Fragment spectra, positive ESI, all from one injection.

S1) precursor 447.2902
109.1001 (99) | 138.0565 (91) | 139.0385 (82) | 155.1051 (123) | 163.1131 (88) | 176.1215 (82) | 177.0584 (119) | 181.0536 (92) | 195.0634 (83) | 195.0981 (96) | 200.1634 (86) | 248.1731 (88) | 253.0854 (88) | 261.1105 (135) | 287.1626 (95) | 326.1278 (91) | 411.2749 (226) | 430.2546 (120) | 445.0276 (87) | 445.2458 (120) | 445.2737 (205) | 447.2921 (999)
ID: Best ion formula, uncertain: C21H44NaO8+. Another ion of the same compound would help confirm this. RT 4.1 min.

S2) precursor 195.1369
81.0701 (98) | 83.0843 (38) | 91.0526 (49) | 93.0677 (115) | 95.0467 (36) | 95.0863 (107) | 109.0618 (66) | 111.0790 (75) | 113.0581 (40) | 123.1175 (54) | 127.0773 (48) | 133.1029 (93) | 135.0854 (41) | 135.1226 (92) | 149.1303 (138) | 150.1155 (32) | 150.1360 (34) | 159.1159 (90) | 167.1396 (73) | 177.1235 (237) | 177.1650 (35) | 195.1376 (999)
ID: Ion formula C12H19O2+; adduct and structure open. RT 4.2 min.

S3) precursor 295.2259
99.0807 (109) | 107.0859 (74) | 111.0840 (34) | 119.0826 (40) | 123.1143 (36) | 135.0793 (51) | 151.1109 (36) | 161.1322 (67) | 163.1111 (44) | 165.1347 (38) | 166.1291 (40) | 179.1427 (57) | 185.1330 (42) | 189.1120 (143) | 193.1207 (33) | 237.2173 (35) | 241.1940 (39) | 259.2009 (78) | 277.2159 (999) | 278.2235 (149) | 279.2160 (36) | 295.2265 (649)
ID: C18H31O3+; most likely C18H30O3 as [M+H]+. No structure assigned. RT 4.2 min.
Peak formulas, by exact mass: 99.0807 C6H11O+ (loss of C12H20O2) | 107.0859 C8H11+ (loss of C10H20O3) | 135.0793 C9H11O+ (loss of C9H20O2) | 161.1322 C12H17+ (loss of C6H14O3) | 163.1111 C11H15O+ (loss of C7H16O2) | 179.1427 C12H19O+ (loss of C6H12O2) | 277.2159 C18H29O2+ (loss of H2O) | 295.2265 C18H31O3+ precursor

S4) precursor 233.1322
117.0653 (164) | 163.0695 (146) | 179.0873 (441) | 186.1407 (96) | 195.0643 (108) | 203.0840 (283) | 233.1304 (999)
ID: Ion formula C18H17+; adduct and structure open. This scan alone may not settle the call. RT 4.1 min.

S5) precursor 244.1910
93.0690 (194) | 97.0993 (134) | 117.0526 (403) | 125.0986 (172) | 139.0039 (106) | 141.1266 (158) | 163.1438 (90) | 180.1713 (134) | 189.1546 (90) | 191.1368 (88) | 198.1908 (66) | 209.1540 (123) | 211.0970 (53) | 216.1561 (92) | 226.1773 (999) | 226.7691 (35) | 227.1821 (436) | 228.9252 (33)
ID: Ion formula C13H26NO3+; adduct and structure open. RT 4.1 min.

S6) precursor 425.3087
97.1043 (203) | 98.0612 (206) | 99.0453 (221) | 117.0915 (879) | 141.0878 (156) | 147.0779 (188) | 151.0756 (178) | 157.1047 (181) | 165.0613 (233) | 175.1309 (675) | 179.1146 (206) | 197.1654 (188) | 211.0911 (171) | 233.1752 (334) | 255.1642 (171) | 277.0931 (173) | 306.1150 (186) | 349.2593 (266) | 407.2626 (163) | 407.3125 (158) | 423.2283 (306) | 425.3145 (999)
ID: Fragments with one fitting formula: 117.0915 C6H13O2+. RT 4.1 min.

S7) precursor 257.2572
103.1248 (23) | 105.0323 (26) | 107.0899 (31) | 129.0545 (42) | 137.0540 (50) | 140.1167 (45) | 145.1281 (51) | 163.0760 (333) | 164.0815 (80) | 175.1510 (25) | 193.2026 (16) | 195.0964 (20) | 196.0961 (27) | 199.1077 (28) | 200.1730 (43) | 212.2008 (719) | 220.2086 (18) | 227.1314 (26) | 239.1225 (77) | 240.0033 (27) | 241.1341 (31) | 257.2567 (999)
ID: C15H33N2O+; most likely C15H32N2O as [M+H]+. No structure assigned. This scan alone may not settle the call. RT 4.1 min.
Structure candidates for C15H32N2O [M+H]+, most likely first: N-[3-(dimethylamino)propyl]decanamide, CCCCCCCCCC(=O)NCCCN(C)C (23%) | N-[2-(dimethylamino)ethyl]undecanamide, CCCCCCCCCCC(=O)NCCN(C)C (6%) | other (71%)
Peak formulas, by exact mass: 212.2008 C13H26NO+ (loss of C2H7N) | 257.2567 C15H33N2O+ precursor

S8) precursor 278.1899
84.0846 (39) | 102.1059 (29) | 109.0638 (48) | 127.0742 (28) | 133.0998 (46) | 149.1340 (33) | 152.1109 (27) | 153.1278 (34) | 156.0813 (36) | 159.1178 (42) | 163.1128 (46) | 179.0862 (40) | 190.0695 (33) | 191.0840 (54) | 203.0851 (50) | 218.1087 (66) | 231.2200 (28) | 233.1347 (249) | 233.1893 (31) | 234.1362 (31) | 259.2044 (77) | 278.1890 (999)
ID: Best ion formula, uncertain: C20H24N+. RT 4.2 min.

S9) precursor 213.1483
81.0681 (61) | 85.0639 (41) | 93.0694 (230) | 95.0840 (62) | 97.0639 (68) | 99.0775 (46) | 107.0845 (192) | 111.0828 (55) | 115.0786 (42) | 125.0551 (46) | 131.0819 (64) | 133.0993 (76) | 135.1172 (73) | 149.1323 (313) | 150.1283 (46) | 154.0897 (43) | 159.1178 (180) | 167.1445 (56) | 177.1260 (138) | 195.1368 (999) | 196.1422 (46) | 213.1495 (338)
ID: C12H21O3+; most likely C12H20O3 as [M+H]+. No structure assigned. RT 4.2 min.
Structure candidates, most likely first: Dodecanedioic acid, O=C(O)CCCCCCCCCCC(=O)O as [M+H-H2O]+ (17%) | oxacyclotridecane-2,9-dione, O=C1CCCCCCC(=O)OCCCC1 as [M+H]+ (5%) | other (78%)
Peak formulas, by exact mass: 85.0639 C5H9O+ (loss of C7H12O2) | 93.0694 C7H9+ (loss of C5H12O3) | 97.0639 C6H9O+ (loss of C6H12O2) | 107.0845 C8H11+ (loss of C4H10O3) | 135.1172 C10H15+ (loss of C2H6O3) | 149.1323 C11H17+ (loss of CH2O2 + H2O) | 159.1178 C12H15+ (loss of 3 H2O) | 177.1260 C12H17O+ (loss of 2 H2O) | 195.1368 C12H19O2+ (loss of H2O) | 213.1495 C12H21O3+ precursor

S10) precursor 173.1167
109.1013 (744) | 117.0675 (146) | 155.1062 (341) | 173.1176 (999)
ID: C9H17O3+; most likely C9H16O3 as [M+H]+. No structure assigned. RT 4.2 min.
Structure candidates for C9H16O3 [M+H]+, most likely first: Hexacyclonate, O=C(O)CC1(CO)CCCCC1 (12%) | 5-ethyl-3-(2-hydroxypropyl)oxolan-2-one, CCC1CC(CC(C)O)C(=O)O1 (3%) | other (85%)
Peak formulas, by exact mass: 109.1013 C8H13+ (loss of CH2O2 + H2O) | 155.1062 C9H15O2+ (loss of H2O) | 173.1176 C9H17O3+ precursor

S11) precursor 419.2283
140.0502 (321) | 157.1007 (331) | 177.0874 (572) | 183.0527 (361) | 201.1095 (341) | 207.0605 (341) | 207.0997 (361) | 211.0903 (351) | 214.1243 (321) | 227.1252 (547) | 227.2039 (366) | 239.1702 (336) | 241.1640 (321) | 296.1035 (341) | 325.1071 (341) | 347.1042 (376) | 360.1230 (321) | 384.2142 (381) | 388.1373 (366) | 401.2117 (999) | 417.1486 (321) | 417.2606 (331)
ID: Best ion formula, uncertain: C20H35O9+. This scan alone may not settle the call. Much of the strong signal is not assigned to this ion. RT 4.1 min.

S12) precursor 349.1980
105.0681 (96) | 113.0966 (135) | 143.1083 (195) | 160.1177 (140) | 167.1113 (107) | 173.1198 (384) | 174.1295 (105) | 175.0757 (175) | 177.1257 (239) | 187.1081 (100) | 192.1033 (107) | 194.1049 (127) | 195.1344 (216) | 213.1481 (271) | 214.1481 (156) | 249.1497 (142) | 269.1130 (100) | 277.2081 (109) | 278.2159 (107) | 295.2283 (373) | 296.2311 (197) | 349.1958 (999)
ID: Fragments with one fitting formula: 113.0966 C7H13O+. RT 4.1 min.

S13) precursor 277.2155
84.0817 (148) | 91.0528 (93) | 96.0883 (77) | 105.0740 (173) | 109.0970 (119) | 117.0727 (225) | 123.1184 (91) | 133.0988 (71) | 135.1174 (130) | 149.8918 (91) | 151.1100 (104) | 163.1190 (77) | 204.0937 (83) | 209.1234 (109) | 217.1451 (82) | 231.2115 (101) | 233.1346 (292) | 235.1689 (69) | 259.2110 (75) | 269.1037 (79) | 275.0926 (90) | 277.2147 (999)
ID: Neutral losses: C3H6 to 235.1689, CH2O2 to 231.2115. Fragments with one fitting formula: 135.1174 C10H15+, 84.0817 C5H10N+. Commonly read as 84.0817 (lysine or pipecolate immonium), though other structures fit. RT 4.2 min.

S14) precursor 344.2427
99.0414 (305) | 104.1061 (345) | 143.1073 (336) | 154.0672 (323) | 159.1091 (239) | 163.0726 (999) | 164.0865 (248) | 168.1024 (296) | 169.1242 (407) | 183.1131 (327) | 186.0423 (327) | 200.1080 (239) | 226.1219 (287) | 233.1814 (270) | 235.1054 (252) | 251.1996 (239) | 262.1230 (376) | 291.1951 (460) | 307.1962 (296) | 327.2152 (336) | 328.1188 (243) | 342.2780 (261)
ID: Best ion formula, uncertain: C18H34NO5+. Much of the strong signal is not assigned to this ion. RT 4.1 min.

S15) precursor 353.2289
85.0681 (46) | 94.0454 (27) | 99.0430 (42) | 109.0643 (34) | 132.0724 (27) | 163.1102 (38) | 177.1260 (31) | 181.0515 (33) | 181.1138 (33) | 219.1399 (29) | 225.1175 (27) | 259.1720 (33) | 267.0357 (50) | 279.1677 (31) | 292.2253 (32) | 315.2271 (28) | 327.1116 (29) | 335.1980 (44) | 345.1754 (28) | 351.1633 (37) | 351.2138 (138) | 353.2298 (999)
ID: Best ion formula, uncertain: C20H33O5+. This scan alone may not settle the call. RT 4.2 min.

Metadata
Organism or sample type: Homo sapiens
Mass spectrometer: maXis
Preparation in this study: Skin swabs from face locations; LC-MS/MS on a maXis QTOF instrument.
Sample: material: facial skin swab; time: day 1, 24 hours after first use; treatment: Colgate facial cleanser
Project: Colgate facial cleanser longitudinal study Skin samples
Keywords: Facial cleanser, skin, temporal
